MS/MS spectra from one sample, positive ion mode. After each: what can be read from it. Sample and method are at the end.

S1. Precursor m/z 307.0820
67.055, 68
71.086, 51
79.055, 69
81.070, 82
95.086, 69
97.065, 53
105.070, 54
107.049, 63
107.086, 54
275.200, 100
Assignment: Low-mass fragments fit 107.086 C8H11+, 105.070 C8H9+, 95.086 C7H11+, 81.070 C6H9+, 79.055 C6H7+, 71.086 C5H11+, 67.055 C5H7+. It comes off at 397 s.

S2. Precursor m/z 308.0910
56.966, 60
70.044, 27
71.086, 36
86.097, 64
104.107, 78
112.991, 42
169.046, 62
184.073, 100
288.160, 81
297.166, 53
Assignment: Low-mass fragments fit 104.107 C5H14NO+, 86.097 C5H12N+, 71.086 C5H11+. It comes off at 398 s.

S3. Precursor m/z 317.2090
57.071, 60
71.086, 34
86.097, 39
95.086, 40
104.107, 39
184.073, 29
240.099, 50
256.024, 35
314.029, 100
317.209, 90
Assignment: Low-mass fragments fit 104.107 C5H14NO+, 95.086 C7H11+, 86.097 C5H12N+, 71.086 C5H11+, 57.071 C4H9+. It comes off at 398 s.

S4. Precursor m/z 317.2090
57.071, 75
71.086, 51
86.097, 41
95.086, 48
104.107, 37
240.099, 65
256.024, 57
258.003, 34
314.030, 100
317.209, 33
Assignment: Low-mass fragments fit 104.107 C5H14NO+, 95.086 C7H11+, 86.097 C5H12N+, 71.086 C5H11+, 57.071 C4H9+. It comes off at 397 s.

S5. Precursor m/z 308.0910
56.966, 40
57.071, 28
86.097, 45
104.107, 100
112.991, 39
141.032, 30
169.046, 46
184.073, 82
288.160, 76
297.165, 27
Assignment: Low-mass fragments fit 104.107 C5H14NO+, 86.097 C5H12N+, 57.071 C4H9+. It comes off at 397 s.

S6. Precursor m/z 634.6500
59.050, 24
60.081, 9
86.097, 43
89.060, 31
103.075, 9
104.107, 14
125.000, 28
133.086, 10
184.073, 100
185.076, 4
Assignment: Low-mass fragments fit 104.107 C5H14NO+, 89.060 C4H9O2+, 86.097 C5H12N+, 60.081 C3H10N+, 59.050 C3H7O+. It comes off at 398 s.

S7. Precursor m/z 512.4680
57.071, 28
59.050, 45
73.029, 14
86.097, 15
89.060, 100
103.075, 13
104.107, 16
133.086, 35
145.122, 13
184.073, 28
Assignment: Low-mass fragments fit 104.107 C5H14NO+, 89.060 C4H9O2+, 86.097 C5H12N+, 73.029 C3H5O2+, 59.050 C3H7O+, 57.071 C4H9+. It comes off at 398 s.

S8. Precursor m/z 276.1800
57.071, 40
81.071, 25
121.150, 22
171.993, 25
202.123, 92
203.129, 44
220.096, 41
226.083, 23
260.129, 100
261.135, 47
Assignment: Tentative composition C13H26NO5+. A better scan would help confirm this. It comes off at 397 s.

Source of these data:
Organism: Papio
MS platform: Q Exactive
Preparation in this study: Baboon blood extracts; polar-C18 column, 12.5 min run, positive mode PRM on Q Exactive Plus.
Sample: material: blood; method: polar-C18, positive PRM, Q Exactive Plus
Project: Massive UTEP BB Pos PRM 04192019
